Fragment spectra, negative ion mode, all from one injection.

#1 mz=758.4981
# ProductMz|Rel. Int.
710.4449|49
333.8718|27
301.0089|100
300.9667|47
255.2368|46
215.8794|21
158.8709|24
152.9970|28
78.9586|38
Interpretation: Best ion formula, uncertain: C40H73NO10P-. Observed at 11.4 min. Energy setting: 40.

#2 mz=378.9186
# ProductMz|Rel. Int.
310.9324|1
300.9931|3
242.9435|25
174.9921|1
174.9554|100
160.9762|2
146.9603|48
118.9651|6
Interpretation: Reads as inorganic or metal-containing ion. Confidence 0.80. Observed at 11.4 min. Energy setting: 40.

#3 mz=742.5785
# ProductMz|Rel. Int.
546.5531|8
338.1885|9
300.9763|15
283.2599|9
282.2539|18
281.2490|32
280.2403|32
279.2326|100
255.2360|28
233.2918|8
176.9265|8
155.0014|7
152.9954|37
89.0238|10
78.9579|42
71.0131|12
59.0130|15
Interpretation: No confident formula. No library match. The spectrum may be mixed. Observed at 11.4 min. Energy setting: 40.

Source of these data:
Source: Triticum aestivum
Acquired on: Thermo Q Exactive HF-X Orbitrap
Material: grain
Strain: Zhoumai 22
Method: negative polarity, C18
Extract: 80% methanol
This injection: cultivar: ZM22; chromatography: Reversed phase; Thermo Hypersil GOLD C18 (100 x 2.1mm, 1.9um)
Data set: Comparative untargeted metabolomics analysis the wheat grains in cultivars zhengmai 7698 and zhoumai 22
